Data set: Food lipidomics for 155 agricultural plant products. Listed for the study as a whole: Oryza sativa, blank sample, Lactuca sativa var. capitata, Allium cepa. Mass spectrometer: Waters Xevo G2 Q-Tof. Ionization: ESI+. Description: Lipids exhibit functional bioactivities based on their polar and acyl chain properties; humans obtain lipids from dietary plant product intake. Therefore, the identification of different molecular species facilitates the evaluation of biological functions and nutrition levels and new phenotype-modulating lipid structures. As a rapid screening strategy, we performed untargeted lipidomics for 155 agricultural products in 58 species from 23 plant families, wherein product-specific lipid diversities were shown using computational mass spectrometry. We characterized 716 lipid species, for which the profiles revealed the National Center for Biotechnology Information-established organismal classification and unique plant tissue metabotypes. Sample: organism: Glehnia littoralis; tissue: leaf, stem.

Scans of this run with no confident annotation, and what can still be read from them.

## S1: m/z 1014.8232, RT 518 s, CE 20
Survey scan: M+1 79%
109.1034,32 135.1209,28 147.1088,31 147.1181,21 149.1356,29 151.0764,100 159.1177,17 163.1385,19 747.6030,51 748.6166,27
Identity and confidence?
By mass alone: 159.1177 C12H15+. No formula scored well. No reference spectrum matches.

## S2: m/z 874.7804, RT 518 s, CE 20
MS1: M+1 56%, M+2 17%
573.4812,33 574.8325,18 575.5104,51 577.5241,96 579.5227,33 601.5198,100(C39H69O4+) 602.5001,20 602.5432,20 603.5273,17 874.7924,19(precursor)
Best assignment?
Composition C55H104NO6+; not identified further. A better scan would help confirm this.

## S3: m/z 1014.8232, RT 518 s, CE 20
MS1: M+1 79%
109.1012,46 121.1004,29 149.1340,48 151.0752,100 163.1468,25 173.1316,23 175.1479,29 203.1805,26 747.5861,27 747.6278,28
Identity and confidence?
By mass alone: 109.1012 C8H13+. No formula scored well. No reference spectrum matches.

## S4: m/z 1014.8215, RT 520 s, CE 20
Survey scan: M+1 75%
107.0881,27 109.1008,32(C8H13+) 121.1020,44 135.1168,41(C10H15+) 149.1359,32 151.0765,100 161.1321,29(C12H17+) 201.1645,21(C15H21+) 747.6003,38 748.6053,35
What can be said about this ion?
Tentative composition C62H113NO7P+.

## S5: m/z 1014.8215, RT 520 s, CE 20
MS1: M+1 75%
109.1020,47(C8H13+) 121.1002,27 135.1174,51(C10H15+) 149.1279,66 151.0765,100 177.1631,22(C13H21+) 189.1637,32(C14H21+) 231.2076,22 747.6098,73 748.6013,31(C45H83NO5P+)
Which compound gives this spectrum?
Tentative composition C62H113NO7P+.

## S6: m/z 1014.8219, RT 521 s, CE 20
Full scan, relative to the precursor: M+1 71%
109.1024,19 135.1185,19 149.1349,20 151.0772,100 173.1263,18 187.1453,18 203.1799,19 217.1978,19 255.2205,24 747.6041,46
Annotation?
Tentative composition C62H113NO7P+. Much of the strong signal is not assigned to this ion.

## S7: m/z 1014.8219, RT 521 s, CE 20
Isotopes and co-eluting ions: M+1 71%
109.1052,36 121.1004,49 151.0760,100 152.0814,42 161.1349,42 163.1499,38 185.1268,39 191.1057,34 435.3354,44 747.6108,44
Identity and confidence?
No formula scored well. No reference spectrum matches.

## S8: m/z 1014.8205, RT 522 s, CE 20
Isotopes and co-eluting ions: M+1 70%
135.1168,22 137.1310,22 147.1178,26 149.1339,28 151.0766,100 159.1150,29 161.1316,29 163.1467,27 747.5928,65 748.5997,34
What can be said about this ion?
By mass alone: 147.1178 C11H15+, 135.1168 C10H15+. No formula scored well. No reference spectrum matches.

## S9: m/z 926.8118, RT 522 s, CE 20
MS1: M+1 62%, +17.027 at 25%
263.2308,11 599.4966,100 600.5179,19(C35H70NO6+) 627.5266,14 628.5330,10(C40H70NO4+) 629.5412,73(C40H71NO4+•) 630.5479,39(C40H72NO4+) 909.7792,8 909.8222,12 910.7925,13(C59H106O6+•)
Which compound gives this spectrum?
Composition C59H108NO6+; not identified further.

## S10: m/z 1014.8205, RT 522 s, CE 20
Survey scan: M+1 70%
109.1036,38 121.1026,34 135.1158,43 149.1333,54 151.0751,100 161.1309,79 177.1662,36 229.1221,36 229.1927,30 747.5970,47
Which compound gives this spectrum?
Tentative composition C62H113NO7P+.

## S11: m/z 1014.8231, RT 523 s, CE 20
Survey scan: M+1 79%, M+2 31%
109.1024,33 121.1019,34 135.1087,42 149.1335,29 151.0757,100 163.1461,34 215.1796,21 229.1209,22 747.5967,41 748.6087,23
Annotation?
No formula scored well. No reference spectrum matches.

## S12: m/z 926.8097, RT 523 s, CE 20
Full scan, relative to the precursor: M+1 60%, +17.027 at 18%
599.4852,77 599.5168,34 600.5072,42(C39H68O4+•) 601.5203,28(C39H69O4+) 627.5355,34(C41H71O4+) 629.5340,55(C40H71NO4+•) 629.5585,100 630.5447,55(C40H72NO4+) 909.7958,47(C59H105O6+ (loss of NH3)) 910.7701,26
Annotation?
Tentative composition C59H108NO6+.

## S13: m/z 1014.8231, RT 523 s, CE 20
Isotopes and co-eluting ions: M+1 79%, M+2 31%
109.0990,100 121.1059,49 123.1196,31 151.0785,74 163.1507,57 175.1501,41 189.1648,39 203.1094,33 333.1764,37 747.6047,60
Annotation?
No formula scored well. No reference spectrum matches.

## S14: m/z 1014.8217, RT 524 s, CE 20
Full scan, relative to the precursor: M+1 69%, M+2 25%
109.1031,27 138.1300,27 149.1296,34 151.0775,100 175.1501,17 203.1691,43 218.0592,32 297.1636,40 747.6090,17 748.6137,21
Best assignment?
No formula scored well. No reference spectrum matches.

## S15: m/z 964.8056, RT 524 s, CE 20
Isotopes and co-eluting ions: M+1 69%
109.1043,30 123.1163,17(C9H15+) 149.1333,32(C11H17+) 150.1359,21 151.0752,100(C9H11O2+) 161.1318,17(C12H17+) 203.1788,41(C15H23+) 213.1656,20 747.5839,17 747.6110,18
What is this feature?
Tentative composition C58H111NO7P+. A better scan would help confirm this.

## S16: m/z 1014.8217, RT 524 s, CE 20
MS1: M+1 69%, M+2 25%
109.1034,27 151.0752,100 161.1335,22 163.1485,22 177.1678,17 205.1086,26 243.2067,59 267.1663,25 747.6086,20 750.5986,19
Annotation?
Tentative composition C62H113NO7P+.

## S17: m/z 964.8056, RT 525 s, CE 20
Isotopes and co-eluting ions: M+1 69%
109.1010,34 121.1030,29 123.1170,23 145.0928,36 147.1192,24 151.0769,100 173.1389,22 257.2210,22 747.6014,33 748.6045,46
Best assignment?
Tentative composition C58H111NO7P+. A better scan would help confirm this.

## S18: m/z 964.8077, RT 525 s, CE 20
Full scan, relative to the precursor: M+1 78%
109.1023,44 121.0987,44 135.1152,48 151.0753,100(C9H11O2+) 151.1486,54(C11H19+) 163.1506,30 215.1809,36 747.6056,35(C46H84O5P+) 748.6136,30(C46H85O5P+•) 964.8003,36(precursor)
Annotation?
Tentative composition C58H111NO7P+. A better scan would help confirm this.

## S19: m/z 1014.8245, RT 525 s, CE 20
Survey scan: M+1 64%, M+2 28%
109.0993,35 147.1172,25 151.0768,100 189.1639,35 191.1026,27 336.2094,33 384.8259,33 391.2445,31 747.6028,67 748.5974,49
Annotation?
By mass alone: 147.1172 C11H15+. No formula scored well. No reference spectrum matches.

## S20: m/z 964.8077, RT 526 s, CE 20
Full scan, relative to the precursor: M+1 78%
109.1011,34(C8H13+) 135.1202,30 149.1320,42(C11H17+) 151.0742,100(C9H11O2+) 161.1304,43 203.1785,27(C15H23+) 349.2781,23(C25H35N+•) 747.5858,71 747.6303,25(C43H88O7P+) 748.6158,49(C42H87NO7P+)
Best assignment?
Tentative composition C58H111NO7P+. A better scan would help confirm this.

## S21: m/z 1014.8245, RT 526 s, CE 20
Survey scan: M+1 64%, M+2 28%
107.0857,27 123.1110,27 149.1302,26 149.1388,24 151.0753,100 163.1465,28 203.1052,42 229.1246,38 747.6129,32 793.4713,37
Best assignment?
By mass alone: 149.1388 C5H17N4O+, 107.0857 C8H11+. No formula scored well. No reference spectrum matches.

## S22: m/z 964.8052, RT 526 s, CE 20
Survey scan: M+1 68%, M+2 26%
107.0851,23(C8H11+) 109.1029,23 119.0838,27 149.1345,25 151.0608,28 151.0743,100(C9H11O2+) 161.1340,45 747.5900,29(C45H82NO5P+•) 747.6266,28(C43H88O7P+) 748.6003,22(C45H83NO5P+)
What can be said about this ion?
Tentative composition C58H111NO7P+. A better scan would help confirm this.

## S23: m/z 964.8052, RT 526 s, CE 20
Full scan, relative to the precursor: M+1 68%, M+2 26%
109.1013,38(C8H13+) 121.1017,19 135.1182,24 147.1204,15 149.1337,23 151.0764,100 175.1540,14 189.1671,22 747.6010,43(C46H84O5P+) 748.5968,29(C45H83NO5P+)
Which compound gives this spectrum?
Tentative composition C58H111NO7P+.

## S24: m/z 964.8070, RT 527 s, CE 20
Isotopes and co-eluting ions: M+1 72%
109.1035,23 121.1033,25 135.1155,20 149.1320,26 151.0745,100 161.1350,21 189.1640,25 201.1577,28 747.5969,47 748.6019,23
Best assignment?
Tentative composition C58H111NO7P+. A better scan would help confirm this.

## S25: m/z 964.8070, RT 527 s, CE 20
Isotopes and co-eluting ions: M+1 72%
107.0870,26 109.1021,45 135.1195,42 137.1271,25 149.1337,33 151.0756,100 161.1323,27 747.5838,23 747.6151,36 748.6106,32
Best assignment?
Tentative composition C58H111NO7P+. A better scan would help confirm this.

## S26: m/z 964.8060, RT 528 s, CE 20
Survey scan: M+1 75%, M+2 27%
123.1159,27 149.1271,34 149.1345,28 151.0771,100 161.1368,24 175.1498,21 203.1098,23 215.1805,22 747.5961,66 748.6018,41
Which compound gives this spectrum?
Tentative composition C58H111NO7P+. A better scan would help confirm this.

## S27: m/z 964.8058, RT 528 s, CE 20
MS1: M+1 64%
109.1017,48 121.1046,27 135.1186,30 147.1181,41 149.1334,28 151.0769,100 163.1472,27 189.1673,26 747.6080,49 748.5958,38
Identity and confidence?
Tentative composition C58H111NO7P+.

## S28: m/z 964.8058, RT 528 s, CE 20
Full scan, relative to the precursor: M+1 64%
107.0857,22(C8H11+) 109.1007,28(C8H13+) 123.1147,35 135.1181,29 149.1246,23 151.0765,100 189.1579,24 217.1948,31(C16H25+) 747.6173,52 748.6028,32
What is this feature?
Tentative composition C58H111NO7P+.

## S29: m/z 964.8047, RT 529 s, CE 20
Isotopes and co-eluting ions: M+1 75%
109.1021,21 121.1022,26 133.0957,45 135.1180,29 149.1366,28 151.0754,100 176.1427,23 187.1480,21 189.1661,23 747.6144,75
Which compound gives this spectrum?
Tentative composition C58H111NO7P+. A better scan would help confirm this.

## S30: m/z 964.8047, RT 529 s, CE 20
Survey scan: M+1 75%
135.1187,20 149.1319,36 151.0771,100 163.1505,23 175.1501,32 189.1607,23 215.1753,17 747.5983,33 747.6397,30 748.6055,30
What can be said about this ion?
Tentative composition C58H111NO7P+. A better scan would help confirm this.

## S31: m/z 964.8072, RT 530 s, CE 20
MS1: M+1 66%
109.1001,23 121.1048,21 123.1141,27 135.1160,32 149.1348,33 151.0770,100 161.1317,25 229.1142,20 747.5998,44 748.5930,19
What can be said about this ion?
Tentative composition C58H111NO7P+. A better scan would help confirm this.

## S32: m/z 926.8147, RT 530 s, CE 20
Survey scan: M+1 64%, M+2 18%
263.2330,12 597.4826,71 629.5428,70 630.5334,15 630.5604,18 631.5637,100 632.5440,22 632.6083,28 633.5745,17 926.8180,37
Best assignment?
C59H108NO6+; most likely C59H104O6 as [M+NH4]+. No structure assigned.

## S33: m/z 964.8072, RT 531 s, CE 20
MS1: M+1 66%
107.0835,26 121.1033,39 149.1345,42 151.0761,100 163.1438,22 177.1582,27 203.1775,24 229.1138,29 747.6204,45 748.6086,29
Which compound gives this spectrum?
Tentative composition C58H111NO7P+. A better scan would help confirm this.

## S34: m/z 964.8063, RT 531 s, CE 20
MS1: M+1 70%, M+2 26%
121.1017,25 123.1193,24 135.1181,27 149.1327,26(C11H17+) 151.0750,100(C9H11O2+) 239.1740,32 349.2767,19(C25H35N+•) 476.4409,25 747.5833,19 747.6171,20
What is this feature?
Tentative composition C58H111NO7P+. A better scan would help confirm this.
